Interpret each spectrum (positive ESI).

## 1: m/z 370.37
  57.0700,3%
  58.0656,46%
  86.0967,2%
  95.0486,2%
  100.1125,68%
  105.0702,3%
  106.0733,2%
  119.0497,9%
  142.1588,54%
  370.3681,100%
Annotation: Low-mass fragments fit 142.1588 C9H20N+, 100.1125 C6H14N+, 58.0656 C3H8N+. Formula: undetermined. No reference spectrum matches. Observed at 214 s.

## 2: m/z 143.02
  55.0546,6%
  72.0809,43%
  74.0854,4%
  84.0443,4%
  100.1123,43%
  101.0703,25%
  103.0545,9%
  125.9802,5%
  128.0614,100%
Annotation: Formula: undetermined. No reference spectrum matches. Observed at 215 s.

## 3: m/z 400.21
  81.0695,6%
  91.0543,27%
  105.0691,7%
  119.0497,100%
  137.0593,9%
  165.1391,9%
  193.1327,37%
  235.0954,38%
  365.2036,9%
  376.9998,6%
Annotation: Low-mass fragments fit 165.1391 C10H17N2+, 91.0543 C7H7+, 81.0695 C6H9+. Commonly read as 91.0543 (benzyl or tropylium), though other structures fit. Formula: undetermined. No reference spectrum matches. Observed at 215 s.

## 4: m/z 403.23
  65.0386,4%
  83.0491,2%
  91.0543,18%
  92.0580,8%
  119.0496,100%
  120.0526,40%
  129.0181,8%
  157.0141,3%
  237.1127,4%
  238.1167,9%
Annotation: Low-mass fragments fit 129.0181 C5H5O4+, 91.0543 C7H7+. Commonly read as 91.0543 (benzyl or tropylium), though other structures fit. Formula: undetermined. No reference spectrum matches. Observed at 215 s.

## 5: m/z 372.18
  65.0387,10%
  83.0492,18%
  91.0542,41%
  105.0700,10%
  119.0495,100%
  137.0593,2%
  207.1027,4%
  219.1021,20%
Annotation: Low-mass fragments fit 105.0700 C8H9+, 91.0542 C7H7+, 83.0492 C5H7O+. Commonly read as 91.0542 (benzyl or tropylium), though other structures fit. Formula: undetermined. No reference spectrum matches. Observed at 216 s.

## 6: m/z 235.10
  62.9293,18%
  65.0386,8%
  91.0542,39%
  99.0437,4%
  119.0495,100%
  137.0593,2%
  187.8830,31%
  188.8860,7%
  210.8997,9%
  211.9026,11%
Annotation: Low-mass fragments fit 91.0542 C7H7+, 65.0386 C5H5+. Commonly read as 91.0542 (benzyl or tropylium), though other structures fit. Formula: undetermined. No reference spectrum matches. Observed at 216 s.

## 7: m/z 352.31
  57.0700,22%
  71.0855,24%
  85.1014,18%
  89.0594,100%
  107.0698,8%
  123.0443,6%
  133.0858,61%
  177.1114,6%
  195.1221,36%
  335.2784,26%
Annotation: Low-mass fragments fit 133.0858 C6H13O3+, 89.0594 C4H9O2+, 71.0855 C5H11+. Commonly read as 133.0858 (polyethylene glycol unit), 89.0594 (polyethylene glycol unit), though other structures fit. Formula: undetermined. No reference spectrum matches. Observed at 217 s.

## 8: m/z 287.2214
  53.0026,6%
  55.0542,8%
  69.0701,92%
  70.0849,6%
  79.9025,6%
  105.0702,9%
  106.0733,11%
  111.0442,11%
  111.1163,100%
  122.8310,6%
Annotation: Low-mass fragments fit 69.0701 C5H9+, 55.0542 C4H7+. Formula: undetermined. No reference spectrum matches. Observed at 217 s.

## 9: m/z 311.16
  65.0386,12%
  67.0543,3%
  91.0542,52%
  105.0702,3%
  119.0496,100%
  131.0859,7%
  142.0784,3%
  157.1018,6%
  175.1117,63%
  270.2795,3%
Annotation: Low-mass fragments fit 131.0859 C10H11+, 91.0542 C7H7+, 65.0386 C5H5+. Commonly read as 91.0542 (benzyl or tropylium), though other structures fit. Formula: undetermined. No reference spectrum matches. Observed at 218 s.

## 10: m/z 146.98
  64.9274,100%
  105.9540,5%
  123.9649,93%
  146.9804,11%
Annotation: Likely inorganic or metal-containing ion. Estimated probability 0.80. Observed at 218 s.

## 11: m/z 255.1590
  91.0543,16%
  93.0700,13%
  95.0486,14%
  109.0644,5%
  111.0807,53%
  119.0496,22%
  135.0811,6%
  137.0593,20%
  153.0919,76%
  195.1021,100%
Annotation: Low-mass fragments fit 111.0807 C7H11O+, 93.0700 C7H9+, 91.0543 C7H7+. Commonly read as 91.0543 (benzyl or tropylium), though other structures fit. Formula: undetermined. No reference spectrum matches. Observed at 220 s.

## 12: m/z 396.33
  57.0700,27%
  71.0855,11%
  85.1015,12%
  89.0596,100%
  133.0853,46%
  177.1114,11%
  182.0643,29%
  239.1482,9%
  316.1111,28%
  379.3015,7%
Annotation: Low-mass fragments fit 89.0596 C4H9O2+, 85.1015 C6H13+, 57.0700 C4H9+. Commonly read as 89.0596 (polyethylene glycol unit), though other structures fit. Formula: undetermined. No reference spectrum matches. Observed at 221 s.

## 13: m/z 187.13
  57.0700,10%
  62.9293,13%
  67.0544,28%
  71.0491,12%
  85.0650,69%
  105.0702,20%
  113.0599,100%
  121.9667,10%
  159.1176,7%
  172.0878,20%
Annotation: Low-mass fragments fit 113.0599 C6H9O2+. Formula: undetermined. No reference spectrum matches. Observed at 221 s.

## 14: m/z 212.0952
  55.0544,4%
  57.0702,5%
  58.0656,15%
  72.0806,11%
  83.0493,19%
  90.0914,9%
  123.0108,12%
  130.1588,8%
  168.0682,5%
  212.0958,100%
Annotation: Low-mass fragments fit 90.0914 C4H12NO+, 72.0806 C4H10N+, 58.0656 C3H8N+. Formula: undetermined. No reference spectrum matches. Observed at 221 s.

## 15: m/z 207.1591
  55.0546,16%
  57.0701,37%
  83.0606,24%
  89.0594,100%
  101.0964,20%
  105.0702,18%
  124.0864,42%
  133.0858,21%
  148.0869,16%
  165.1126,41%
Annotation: Low-mass fragments fit 165.1126 C7H17O4+, 89.0594 C4H9O2+, 57.0701 C4H9+. Commonly read as 89.0594 (polyethylene glycol unit), though other structures fit. Formula: undetermined. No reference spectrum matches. Observed at 222 s.

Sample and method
Sample origin: Homo sapiens
Instrument: Q Exactive
Preparation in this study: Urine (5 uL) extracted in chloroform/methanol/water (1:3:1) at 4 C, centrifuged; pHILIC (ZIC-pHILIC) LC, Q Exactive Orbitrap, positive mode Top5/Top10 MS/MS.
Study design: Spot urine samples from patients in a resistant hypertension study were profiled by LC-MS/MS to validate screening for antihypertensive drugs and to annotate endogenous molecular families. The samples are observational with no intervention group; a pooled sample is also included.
Smoking: ExSmoker
Method: pHILIC, Q Exactive, positive mode MS/MS
Material: urine
Extract: chloroform/methanol/water (1:3:1)
Clinical group: resistant hypertension patients
Study: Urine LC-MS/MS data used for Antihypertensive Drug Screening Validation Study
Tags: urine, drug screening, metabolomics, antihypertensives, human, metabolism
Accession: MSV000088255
